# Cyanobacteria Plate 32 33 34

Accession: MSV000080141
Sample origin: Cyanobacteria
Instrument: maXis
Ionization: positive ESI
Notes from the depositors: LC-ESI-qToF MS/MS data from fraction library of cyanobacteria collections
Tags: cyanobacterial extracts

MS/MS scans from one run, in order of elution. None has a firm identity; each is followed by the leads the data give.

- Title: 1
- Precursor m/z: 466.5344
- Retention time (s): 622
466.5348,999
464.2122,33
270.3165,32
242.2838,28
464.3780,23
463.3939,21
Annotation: Composition C32H68N+; not identified further.

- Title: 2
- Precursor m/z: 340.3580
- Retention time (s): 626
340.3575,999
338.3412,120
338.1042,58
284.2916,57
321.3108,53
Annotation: Composition C22H46NO+; not identified further.

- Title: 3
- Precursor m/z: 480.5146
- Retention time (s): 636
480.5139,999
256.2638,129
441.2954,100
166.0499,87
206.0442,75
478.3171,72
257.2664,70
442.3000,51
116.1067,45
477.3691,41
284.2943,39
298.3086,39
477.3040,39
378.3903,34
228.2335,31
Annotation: Ion formula probably C32H66NO+.

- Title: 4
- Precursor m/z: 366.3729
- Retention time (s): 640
366.3736,999 "C24H48NO+ precursor"
284.2956,616 "C18H38NO+"
285.2990,87
130.1564,78
286.2982,54
102.0900,46
Annotation: Ion C24H48NO+, likely [M+H]+ of C24H47NO; structure open. Likely class: Fatty Acyls. A better scan would help confirm this.
Chance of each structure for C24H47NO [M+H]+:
- CCCCCCC=CCCCCCCCC(=O)NCCCCCCCC (in silico) 0.08
- CCCCCCC=CCCCCCCCC(=O)N(CCCC)CCCC (in silico) 0.06
- none of these 0.86

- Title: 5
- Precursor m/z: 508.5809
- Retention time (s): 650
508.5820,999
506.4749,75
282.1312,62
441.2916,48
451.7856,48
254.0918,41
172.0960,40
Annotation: Composition C35H74N+; not identified further. A better scan would help confirm this.

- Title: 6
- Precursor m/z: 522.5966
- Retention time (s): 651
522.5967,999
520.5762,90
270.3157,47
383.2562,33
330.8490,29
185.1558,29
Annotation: Composition C36H76N+; not identified further. A better scan would help confirm this.

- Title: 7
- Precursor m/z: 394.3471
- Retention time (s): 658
394.3477,999 "C28H44N+ precursor"
134.0963,193 "C9H12N+"
323.2603,69 "C23H33N+•"
322.2532,54 "C23H32N+"
135.1006,24
324.2611,24
251.1644,18
106.0636,13
94.0660,12 "C6H8N+"
355.2516,11
378.3114,11
282.2224,10 "C20H28N+"
250.1556,9
392.3849,9
331.1759,8
Annotation: Tentatively DODPA, CC(C)(C)CC(C)(C)c1ccc(Nc2ccc(C(C)(C)CC(C)(C)C)cc2)cc1 (C28H43N, [M+H]+). Likely class: Benzene and substituted derivatives.
Chance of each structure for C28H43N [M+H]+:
- DODPA, CC(C)(C)CC(C)(C)c1ccc(Nc2ccc(C(C)(C)CC(C)(C)C)cc2)cc1 0.69
- CCCCCC(C)(C)c1ccc(Nc2ccc(C(C)(C)CCCCC)cc2)cc1 0.12
- CCC(C)(C)C(C)(C)c1ccc(Nc2ccc(C(C)(C)C(C)(C)CC)cc2)cc1 0.04
- none of these 0.15

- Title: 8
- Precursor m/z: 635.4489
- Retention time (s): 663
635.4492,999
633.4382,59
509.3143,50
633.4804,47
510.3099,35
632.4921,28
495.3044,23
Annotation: Composition C35H64NaO8+; not identified further. A better scan would help confirm this.

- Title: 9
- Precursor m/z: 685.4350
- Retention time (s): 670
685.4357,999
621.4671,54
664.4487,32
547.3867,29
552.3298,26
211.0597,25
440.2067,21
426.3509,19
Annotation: Ion formula probably C42H63NaO4P+. This ion alone may not settle the call.

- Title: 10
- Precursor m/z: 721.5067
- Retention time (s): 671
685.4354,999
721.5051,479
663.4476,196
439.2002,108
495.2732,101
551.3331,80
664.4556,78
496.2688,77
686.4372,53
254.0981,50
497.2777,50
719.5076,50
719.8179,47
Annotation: Ion formula probably C44H70N2O4P+. This ion alone may not settle the call. Much of the strong signal is not assigned to this ion.

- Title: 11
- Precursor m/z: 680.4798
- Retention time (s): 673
663.4557,999 "C42H64O4P+"
495.2675,745 "C30H40O4P+"
664.4584,475
551.3309,278 "C34H48O4P+"
496.2695,256
439.2041,206 "C26H32O4P+"
607.3938,164 "C38H56O4P+"
665.4588,92
440.2072,90
552.3317,90
383.1422,71 "C22H24O4P+"
608.3995,69
497.2730,61
666.4619,29
Annotation: [M+NH4]+ of C42H63O4P, probably Tris(2,4-di-tert-butylphenyl)phosphate, CC(C)(C)c1ccc(OP(=O)(Oc2ccc(C(C)(C)C)cc2C(C)(C)C)Oc2ccc(C(C)(C)C)cc2C(C)(C)C)c(C(C)(C)C)c1. Likely class: Organic phosphoric acids and derivatives.
Chance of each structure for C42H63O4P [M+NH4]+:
- Tris(2,4-di-tert-butylphenyl)phosphate, CC(C)(C)c1ccc(OP(=O)(Oc2ccc(C(C)(C)C)cc2C(C)(C)C)Oc2ccc(C(C)(C)C)cc2C(C)(C)C)c(C(C)(C)C)c1 0.79
- none of these 0.21

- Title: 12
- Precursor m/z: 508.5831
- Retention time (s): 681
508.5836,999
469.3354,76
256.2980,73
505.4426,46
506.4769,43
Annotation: Ion formula probably C35H74N+.

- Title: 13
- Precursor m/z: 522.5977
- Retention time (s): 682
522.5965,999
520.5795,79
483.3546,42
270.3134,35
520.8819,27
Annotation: Composition C36H76N+; not identified further.

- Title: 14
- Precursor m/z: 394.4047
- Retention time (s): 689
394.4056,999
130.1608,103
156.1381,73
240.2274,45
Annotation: Composition C26H52NO+; not identified further. A better scan would help confirm this.

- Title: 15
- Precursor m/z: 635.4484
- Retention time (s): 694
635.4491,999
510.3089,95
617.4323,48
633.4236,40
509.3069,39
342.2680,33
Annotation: Composition C35H64NaO8+; not identified further. A better scan would help confirm this.

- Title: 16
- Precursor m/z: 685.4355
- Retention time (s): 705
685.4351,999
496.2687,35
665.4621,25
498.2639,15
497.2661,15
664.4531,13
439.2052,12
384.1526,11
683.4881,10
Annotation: Ion formula probably C42H63NaO4P+. This ion alone may not settle the call.

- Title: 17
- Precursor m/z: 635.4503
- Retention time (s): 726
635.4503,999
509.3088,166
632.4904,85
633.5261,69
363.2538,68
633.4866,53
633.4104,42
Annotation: Composition C35H64NaO8+; not identified further. A better scan would help confirm this.

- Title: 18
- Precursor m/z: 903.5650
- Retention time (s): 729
903.5651,999 "C55H75N4O7+ precursor"
661.3033,810 "C39H41N4O6+"
575.2673,671 "C35H35N4O4+"
576.2703,363
515.2458,333
901.5806,258
662.3063,243
591.2644,175 "C37H37NO6+•"
516.2515,174
563.2661,145 "C34H35N4O4+"
663.3209,118 "C39H43N4O6+"
459.2146,115
625.2798,111 "C36H39N3O7+•"
660.2936,106 "C41H42NO7+"
547.2710,103
623.2899,93 "C36H39N4O6+"
622.2833,90 "C38H40NO7+"
473.2371,83 "C24H33N4O6+"
564.2747,82 "C36H38NO5+"
474.2344,75
520.2446,72
531.2380,68
872.5457,64
593.2661,63 "C36H37N2O6+"
592.2616,62
577.2642,60 "C31H37N4O7+"
559.2345,57 "C34H31N4O4+"
605.2873,57 "C39H41O6+"
Annotation: Ion formula probably C55H75N4O7+. A better scan would help confirm this.
Chance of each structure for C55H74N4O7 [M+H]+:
- C=Cc1c(C)c2cc3nc(c4c5nc(cc6[nH]c(cc1[nH]2)c(C)c6CC)C(C)=C5C(=O)OC4(O)C(=O)OC)C(CCC(=O)OCC=C(C)CCCC(C)CCCC(C)CCCC(C)C)C3C 0.13
- C=Cc1c(C)c2cc3nc(c4c5nc(cc6[nH]c(cc1[nH]2)c(C)c6CC)C(C)=C5C1(O)OOC41C(=O)OC)C(CCC(=O)OCC=C(C)CCCC(C)CCCC(C)CCCC(C)C)C3C 0.05
- none of these 0.82

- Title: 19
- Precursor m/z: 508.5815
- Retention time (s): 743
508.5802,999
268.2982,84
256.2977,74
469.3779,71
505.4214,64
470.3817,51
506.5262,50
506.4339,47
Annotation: Ion formula probably C35H74N+.
